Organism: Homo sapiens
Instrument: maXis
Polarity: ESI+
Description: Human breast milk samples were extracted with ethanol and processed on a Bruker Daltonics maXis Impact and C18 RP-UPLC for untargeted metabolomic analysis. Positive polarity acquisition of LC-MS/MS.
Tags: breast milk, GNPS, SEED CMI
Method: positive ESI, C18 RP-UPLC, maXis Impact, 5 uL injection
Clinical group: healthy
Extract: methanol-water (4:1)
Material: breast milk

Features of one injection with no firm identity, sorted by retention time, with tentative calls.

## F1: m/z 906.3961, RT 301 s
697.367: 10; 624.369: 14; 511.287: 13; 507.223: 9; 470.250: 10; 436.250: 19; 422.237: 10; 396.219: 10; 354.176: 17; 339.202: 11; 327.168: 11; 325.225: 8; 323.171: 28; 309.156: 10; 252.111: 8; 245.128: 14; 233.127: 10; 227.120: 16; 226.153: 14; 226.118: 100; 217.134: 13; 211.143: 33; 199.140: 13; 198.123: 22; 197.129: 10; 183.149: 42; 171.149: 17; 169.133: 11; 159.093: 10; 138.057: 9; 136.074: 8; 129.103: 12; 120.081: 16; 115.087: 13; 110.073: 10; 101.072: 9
Small ions: 120.081 C8H10N+, 115.087 C5H11N2O+.

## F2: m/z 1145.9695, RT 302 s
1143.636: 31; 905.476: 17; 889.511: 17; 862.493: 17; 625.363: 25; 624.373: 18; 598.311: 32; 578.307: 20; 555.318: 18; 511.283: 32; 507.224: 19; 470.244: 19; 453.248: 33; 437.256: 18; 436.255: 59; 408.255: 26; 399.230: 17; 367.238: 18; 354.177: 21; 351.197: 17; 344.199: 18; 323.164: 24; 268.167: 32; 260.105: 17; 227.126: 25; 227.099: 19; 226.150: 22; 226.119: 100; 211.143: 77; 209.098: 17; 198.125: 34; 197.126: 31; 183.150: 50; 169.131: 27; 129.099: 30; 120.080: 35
Small ions: 120.080 C8H10N+.

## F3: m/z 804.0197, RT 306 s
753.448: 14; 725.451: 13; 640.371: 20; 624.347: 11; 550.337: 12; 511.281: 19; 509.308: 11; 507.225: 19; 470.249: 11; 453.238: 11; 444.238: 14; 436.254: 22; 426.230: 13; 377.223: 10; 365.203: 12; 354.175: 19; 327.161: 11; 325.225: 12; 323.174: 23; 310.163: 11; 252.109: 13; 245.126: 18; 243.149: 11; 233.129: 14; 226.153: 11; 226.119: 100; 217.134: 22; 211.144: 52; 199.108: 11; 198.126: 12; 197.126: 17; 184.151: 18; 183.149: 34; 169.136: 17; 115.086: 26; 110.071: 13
Small ions: 115.086 C5H11N2O+, 110.071 C5H8N3+.
